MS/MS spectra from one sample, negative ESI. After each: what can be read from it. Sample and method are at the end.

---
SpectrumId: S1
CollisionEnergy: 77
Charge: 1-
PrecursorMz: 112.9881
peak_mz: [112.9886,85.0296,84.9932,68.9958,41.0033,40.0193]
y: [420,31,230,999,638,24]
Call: Ion C4HO4-, likely [M-H]- of C4H2O4; structure open. It comes off at 1.6 min.

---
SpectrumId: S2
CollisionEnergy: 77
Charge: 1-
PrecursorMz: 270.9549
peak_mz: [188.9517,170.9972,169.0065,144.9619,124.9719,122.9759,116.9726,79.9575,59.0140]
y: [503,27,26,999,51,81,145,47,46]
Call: Likely inorganic or metal-containing ion. It comes off at 1.6 min.

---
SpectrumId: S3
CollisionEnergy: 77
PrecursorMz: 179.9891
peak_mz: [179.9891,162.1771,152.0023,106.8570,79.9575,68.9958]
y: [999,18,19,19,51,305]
label: ["C3F6NO- (precursor)",null,null,null,null,"CF3-"]
Call: Tentatively N-(1,1,1,3,3,3-hexafluoropropan-2-ylidene)hydroxylamine, ON=C(C(F)(F)F)C(F)(F)F (C3HF6NO, [M-H]-). This scan alone may not settle the call. It comes off at 1.6 min.
Possible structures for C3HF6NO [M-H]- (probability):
  N-(1,1,1,3,3,3-hexafluoropropan-2-ylidene)hydroxylamine, ON=C(C(F)(F)F)C(F)(F)F 0.68
  not listed 0.32

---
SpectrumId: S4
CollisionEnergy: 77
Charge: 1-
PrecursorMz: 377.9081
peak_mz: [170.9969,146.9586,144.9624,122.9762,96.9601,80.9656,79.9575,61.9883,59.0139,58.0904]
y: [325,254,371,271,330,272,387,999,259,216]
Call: Likely inorganic or metal-containing ion. It comes off at 1.7 min.

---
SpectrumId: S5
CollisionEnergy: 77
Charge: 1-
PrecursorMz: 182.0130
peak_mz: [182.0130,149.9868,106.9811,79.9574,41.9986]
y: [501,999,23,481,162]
label: ["C4H8NO5S- (precursor)","C3H4NO4S- (loss of CH4O)",null,null,"CNO- cyanate"]
Call: [M-H]- of C4H9NO5S, probably 2-(methoxycarbonylamino)ethanesulfonic acid, COC(=O)NCCS(=O)(=O)O. Likely class: Organic sulfonic acids and derivatives. It comes off at 1.7 min.
Possible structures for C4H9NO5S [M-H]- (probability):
  2-(methoxycarbonylamino)ethanesulfonic acid, COC(=O)NCCS(=O)(=O)O 0.79
  not listed 0.21

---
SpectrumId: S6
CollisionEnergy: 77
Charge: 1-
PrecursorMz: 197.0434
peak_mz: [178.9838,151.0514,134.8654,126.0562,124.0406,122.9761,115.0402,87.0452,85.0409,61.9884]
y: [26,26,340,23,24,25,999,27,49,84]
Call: Reads as magnesium adduct ion (MgC9H10O2Na-). It comes off at 1.7 min.

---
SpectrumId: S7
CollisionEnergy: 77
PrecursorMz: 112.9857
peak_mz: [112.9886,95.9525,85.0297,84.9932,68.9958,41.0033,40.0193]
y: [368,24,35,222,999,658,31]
label: [null,null,null,null,"CF3- (loss of CO2)",null,null]
Call: [M-H]- of C2HF3O2, probably Trifluoroacetic acid, O=C(O)C(F)(F)F. Likely class: Carboxylic acids and derivatives. It comes off at 1.7 min.
Possible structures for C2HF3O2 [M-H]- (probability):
  Trifluoroacetic acid, O=C(O)C(F)(F)F 0.81
  not listed 0.19

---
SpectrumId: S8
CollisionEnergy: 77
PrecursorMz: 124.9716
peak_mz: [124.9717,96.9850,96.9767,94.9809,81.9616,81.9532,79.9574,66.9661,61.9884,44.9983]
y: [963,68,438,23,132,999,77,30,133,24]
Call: Likely inorganic or metal-containing ion. It comes off at 1.7 min.

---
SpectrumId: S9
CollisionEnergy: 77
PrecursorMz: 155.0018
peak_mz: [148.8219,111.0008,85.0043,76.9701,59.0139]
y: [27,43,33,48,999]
label: [null,null,null,"CHO2S- (loss of C2H6O3)","C2H3O2- (loss of CH4O3S)"]
Call: Tentative composition C3H7O5S-. This scan alone may not settle the call. It comes off at 1.7 min.

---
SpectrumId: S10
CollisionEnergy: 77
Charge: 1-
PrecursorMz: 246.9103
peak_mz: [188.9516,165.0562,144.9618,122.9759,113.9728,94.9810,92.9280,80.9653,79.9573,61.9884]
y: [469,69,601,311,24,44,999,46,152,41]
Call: Likely inorganic or metal-containing ion. It comes off at 1.7 min.

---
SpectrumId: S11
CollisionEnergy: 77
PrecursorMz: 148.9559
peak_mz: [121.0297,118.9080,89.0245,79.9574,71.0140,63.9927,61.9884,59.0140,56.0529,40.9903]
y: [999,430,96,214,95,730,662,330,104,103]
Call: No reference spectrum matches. No confident formula. It comes off at 1.7 min.

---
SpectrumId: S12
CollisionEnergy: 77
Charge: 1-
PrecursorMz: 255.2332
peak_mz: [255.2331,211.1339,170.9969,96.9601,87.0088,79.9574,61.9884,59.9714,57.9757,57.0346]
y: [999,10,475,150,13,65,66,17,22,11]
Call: Tentative composition C16H31O2-. It comes off at 1.7 min.

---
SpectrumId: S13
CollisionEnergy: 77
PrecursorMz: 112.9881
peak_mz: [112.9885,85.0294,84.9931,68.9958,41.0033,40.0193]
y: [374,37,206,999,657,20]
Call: Ion C4HO4-, likely [M-H]- of C4H2O4; structure open. It comes off at 1.7 min.

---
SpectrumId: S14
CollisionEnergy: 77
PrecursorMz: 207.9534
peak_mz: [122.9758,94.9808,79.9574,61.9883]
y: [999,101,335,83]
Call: Likely inorganic or metal-containing ion. It comes off at 1.7 min.

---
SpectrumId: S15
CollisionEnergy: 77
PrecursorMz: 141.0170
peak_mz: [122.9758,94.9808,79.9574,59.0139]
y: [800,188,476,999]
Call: Likely inorganic or metal-containing ion. The spectrum may be mixed. It comes off at 1.7 min.

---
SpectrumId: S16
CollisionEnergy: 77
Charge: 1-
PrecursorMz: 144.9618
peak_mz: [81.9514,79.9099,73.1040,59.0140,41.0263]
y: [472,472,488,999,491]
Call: Composition C6H3Cl2-; not identified further. May be an in-source fragment. Much of the strong signal is not assigned to this ion. It comes off at 1.7 min.

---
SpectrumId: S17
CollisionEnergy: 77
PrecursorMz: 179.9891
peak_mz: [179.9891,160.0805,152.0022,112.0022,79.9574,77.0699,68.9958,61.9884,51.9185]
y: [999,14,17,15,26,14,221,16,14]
label: ["C3F6NO- (precursor)",null,null,null,null,null,"CF3-",null,null]
Call: Tentatively N-(1,1,1,3,3,3-hexafluoropropan-2-ylidene)hydroxylamine, ON=C(C(F)(F)F)C(F)(F)F (C3HF6NO, [M-H]-). This scan alone may not settle the call. It comes off at 1.7 min.
Possible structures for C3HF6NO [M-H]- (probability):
  N-(1,1,1,3,3,3-hexafluoropropan-2-ylidene)hydroxylamine, ON=C(C(F)(F)F)C(F)(F)F 0.68
  not listed 0.32

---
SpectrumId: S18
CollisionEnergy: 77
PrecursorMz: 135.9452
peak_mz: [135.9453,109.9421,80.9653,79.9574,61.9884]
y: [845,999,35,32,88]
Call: Likely inorganic or metal-containing ion. It comes off at 1.7 min.

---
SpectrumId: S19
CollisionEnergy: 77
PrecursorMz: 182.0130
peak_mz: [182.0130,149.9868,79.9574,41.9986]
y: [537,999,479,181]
label: ["C4H8NO5S- (precursor)","C3H4NO4S- (loss of CH4O)",null,"CNO- cyanate"]
Call: [M-H]- of C4H9NO5S, probably 2-(methoxycarbonylamino)ethanesulfonic acid, COC(=O)NCCS(=O)(=O)O. Likely class: Organic sulfonic acids and derivatives. It comes off at 1.7 min.
Possible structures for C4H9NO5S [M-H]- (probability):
  2-(methoxycarbonylamino)ethanesulfonic acid, COC(=O)NCCS(=O)(=O)O 0.79
  not listed 0.21

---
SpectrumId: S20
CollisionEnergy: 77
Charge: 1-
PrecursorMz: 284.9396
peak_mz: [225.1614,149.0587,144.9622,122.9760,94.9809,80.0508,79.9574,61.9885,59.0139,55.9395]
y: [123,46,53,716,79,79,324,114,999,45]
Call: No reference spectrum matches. Formula candidates: C8H7Cl2O5S- 0.78. If C8H7Cl2O5S-: fragments: 144.9622 C6H3Cl2-, 122.9760 C2H3O4S-, 94.9809 CH3O3S-, 59.0139 C2H3O2-. It comes off at 1.7 min.

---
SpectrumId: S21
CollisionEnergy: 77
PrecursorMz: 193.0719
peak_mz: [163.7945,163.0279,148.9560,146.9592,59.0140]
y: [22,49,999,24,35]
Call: Composition C7H13O6-; not identified further. This scan alone may not settle the call. Much of the strong signal is not assigned to this ion. The spectrum may be mixed. It comes off at 1.7 min.

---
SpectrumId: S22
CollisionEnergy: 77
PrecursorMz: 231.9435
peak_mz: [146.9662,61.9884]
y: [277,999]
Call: Reads as salt cluster ion (N3O9Na2-). It comes off at 1.7 min.

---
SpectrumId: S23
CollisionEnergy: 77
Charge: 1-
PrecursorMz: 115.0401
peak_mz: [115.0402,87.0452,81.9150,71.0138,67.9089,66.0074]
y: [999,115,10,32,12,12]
label: ["C5H7O3- (precursor)","C4H7O2- (loss of CO)",null,"C3H3O2- (loss of C2H4O)",null,null]
Call: [M-H]- of C5H8O3; a weak lead is 2-Oxopentanoic acid, CCCC(=O)C(=O)O or something close to it. It comes off at 1.8 min.
Possible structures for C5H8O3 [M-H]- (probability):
  2-Oxopentanoic acid, CCCC(=O)C(=O)O 0.48
  not listed 0.52

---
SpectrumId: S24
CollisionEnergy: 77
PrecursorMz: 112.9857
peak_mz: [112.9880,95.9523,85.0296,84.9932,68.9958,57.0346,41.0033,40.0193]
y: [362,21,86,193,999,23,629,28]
label: [null,null,null,null,"CF3- (loss of CO2)",null,null,null]
Call: [M-H]- of C2HF3O2, probably Trifluoroacetic acid, O=C(O)C(F)(F)F. Likely class: Carboxylic acids and derivatives. It comes off at 1.8 min.
Possible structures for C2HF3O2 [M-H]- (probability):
  Trifluoroacetic acid, O=C(O)C(F)(F)F 0.81
  not listed 0.19

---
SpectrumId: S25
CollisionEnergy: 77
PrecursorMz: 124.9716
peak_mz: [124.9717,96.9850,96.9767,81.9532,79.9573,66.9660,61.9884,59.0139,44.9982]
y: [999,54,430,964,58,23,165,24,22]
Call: Likely inorganic or metal-containing ion. It comes off at 1.8 min.

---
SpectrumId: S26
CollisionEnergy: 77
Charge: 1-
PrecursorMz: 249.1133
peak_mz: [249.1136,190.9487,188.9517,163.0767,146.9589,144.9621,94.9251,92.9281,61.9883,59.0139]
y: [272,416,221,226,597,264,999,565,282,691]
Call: Composition C14H17O4-; not identified further. Much of the strong signal is not assigned to this ion. The spectrum may be mixed. It comes off at 1.8 min.

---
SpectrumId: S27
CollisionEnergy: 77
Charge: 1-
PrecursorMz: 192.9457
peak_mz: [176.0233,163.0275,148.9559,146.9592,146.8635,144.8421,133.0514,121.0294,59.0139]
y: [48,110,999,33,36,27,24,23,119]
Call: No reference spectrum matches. No confident formula. Neutral losses: CO2 to 148.9559. It comes off at 1.8 min.

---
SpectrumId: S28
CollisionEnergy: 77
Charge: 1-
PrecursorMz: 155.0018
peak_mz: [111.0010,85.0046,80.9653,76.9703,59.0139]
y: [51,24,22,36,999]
label: [null,null,null,null,"C2H3O2- (loss of CH4O3S)"]
Call: Tentative composition C3H7O5S-. This scan alone may not settle the call. It comes off at 1.8 min.

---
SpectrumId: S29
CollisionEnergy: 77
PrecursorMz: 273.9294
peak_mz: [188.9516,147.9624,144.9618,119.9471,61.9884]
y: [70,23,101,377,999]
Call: Likely inorganic or metal-containing ion. It comes off at 1.8 min.

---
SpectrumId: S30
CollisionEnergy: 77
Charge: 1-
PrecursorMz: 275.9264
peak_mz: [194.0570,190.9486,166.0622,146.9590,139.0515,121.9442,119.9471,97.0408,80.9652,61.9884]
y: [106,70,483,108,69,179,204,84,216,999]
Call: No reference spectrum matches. No confident formula. It comes off at 1.8 min.

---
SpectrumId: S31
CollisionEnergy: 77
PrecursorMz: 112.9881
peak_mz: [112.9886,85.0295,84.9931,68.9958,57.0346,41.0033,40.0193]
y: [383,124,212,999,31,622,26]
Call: Ion C4HO4-, likely [M-H]- of C4H2O4; structure open. It comes off at 1.8 min.

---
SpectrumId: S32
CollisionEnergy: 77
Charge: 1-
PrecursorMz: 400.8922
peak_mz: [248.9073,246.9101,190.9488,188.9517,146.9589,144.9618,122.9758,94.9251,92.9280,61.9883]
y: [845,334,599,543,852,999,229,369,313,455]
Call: Likely inorganic or metal-containing ion. It comes off at 1.8 min.

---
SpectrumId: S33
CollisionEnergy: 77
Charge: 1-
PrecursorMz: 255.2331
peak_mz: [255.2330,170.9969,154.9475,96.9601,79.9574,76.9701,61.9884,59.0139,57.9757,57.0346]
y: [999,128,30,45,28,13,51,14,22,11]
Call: Tentative composition C16H31O2-. It comes off at 1.8 min.

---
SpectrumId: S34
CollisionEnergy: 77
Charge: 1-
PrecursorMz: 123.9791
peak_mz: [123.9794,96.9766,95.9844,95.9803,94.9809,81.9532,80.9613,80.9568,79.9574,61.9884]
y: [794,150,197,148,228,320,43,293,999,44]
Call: Ion C2H3O4S-, likely [M-H]- of C2H4O4S; structure open. The selected precursor is its M+1 isotope peak. It comes off at 1.8 min.

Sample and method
Source: Mus musculus
Mass spectrometer: Thermo orbitrap exploris 240
Study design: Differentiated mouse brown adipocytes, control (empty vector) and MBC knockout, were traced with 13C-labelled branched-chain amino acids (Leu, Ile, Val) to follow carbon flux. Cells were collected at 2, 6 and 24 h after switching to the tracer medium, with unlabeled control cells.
Genotype: control (empty vector)
Treatment: unlabeled BCAA
Material: differentiated brown adipocytes
Sample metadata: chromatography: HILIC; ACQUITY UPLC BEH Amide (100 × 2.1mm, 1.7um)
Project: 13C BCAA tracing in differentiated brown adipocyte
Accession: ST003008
